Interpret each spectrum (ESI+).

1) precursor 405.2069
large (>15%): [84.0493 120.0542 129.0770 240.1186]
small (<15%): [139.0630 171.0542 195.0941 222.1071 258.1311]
Likely magnesium adduct ion: MgC14H34N2O8Na+. (p = 0.58). It comes off at 127 s.

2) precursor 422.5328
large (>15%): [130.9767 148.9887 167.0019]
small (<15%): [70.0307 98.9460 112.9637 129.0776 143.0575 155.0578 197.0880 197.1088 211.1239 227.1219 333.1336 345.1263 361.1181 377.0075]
Likely inorganic or metal-containing ion. (p = 0.80). It comes off at 127 s.

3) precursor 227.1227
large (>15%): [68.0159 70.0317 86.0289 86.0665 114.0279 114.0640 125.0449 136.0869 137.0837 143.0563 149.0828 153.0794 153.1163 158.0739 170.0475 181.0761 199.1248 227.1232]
No confident match or formula. It comes off at 129 s.

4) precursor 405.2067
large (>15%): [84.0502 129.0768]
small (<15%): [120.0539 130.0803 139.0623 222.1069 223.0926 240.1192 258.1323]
Likely magnesium adduct ion: MgC14H34N2O8Na+. (p = 0.58). It comes off at 129 s.

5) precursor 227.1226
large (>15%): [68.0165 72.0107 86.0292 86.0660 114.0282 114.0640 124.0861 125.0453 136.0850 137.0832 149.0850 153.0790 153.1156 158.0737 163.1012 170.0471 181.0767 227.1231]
Not annotated. It comes off at 130 s.

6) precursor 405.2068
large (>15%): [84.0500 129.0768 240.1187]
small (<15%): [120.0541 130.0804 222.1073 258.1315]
Likely magnesium adduct ion: MgC14H34N2O8Na+. (p = 0.58). It comes off at 130 s.

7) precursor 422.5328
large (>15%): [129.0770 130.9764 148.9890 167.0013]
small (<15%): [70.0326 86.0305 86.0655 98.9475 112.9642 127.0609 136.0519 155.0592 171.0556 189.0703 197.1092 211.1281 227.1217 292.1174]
Likely inorganic or metal-containing ion. (p = 0.80). It comes off at 131 s.

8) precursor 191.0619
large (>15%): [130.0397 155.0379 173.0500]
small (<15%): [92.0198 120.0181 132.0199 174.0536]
Mass differences fit H2O to 173.0500. It comes off at 152 s.

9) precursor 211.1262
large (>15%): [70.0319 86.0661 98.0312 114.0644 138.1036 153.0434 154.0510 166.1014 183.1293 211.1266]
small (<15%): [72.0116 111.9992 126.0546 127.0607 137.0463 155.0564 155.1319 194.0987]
Mass differences fit NH3 to 194.0987. It comes off at 160 s.

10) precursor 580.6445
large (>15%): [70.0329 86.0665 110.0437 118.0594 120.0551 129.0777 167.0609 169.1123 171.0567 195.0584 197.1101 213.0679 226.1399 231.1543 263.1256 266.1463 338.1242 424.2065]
By mass alone: 167.0609 C11H7N2+, 120.0551 C6H6N3+. It comes off at 228 s.

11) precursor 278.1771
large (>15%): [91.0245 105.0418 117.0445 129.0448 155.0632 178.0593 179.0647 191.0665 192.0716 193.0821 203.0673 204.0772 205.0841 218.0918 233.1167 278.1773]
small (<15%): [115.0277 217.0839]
Not annotated. It comes off at 236 s.

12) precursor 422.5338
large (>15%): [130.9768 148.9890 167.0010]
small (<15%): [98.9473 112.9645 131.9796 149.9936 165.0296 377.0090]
Likely inorganic or metal-containing ion. (p = 0.80). It comes off at 236 s.

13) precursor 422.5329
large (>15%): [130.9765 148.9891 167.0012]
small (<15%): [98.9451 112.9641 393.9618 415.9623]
Likely inorganic or metal-containing ion. (p = 0.80). It comes off at 237 s.

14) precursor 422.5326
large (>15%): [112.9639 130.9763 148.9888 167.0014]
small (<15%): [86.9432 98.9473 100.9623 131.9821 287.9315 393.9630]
Likely inorganic or metal-containing ion. (p = 0.80). It comes off at 239 s.

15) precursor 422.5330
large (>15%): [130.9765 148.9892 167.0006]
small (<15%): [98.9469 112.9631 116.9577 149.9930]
Likely inorganic or metal-containing ion. (p = 0.80). It comes off at 242 s.

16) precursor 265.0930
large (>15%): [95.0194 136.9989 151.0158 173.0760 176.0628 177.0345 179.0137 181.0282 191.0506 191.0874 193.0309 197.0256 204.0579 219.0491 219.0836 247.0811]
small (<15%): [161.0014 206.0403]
Mass differences fit H2O to 247.0811. It comes off at 251 s.

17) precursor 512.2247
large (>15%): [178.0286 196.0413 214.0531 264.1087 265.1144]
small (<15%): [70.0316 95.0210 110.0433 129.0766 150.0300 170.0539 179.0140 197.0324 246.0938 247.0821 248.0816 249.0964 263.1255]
By mass alone: 150.0300 C6H4N3O2+. It comes off at 265 s.

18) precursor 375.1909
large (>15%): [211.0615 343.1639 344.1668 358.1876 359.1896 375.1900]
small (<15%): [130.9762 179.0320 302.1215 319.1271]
Mass differences fit CH4O to 343.1639, C4H8 to 319.1271. It comes off at 278 s.

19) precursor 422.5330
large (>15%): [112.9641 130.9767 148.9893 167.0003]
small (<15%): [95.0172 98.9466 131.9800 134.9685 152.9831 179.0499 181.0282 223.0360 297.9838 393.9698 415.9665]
Likely inorganic or metal-containing ion. (p = 0.80). It comes off at 280 s.

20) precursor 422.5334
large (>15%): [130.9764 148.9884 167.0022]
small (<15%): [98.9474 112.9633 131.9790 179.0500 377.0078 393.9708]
Likely inorganic or metal-containing ion. (p = 0.80). It comes off at 282 s.

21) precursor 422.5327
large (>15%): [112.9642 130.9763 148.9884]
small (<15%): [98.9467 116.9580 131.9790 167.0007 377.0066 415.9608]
Likely inorganic or metal-containing ion. (p = 0.80). It comes off at 287 s.

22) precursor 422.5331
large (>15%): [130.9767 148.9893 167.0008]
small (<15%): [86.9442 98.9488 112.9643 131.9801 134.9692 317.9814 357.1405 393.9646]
Likely inorganic or metal-containing ion. (p = 0.80). It comes off at 288 s.

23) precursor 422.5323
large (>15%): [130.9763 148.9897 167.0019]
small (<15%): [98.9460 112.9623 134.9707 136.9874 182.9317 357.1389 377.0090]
Likely inorganic or metal-containing ion. (p = 0.80). It comes off at 289 s.

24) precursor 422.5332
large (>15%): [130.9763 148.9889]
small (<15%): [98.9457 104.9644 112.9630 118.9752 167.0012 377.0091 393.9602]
Likely inorganic or metal-containing ion. (p = 0.80). It comes off at 292 s.

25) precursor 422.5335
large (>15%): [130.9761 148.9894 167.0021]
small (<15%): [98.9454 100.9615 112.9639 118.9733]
Likely inorganic or metal-containing ion. (p = 0.80). It comes off at 293 s.

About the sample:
Study organism: Skin microbe isolates
Mass spectrometer: impact HD
Medium: TSB
Material: culture extract of skin isolate
Extract: SPE HLB, 100% MeOH elution
Setting: human skin isolate
Study: Human Skin Microbiome Isolates
Tags: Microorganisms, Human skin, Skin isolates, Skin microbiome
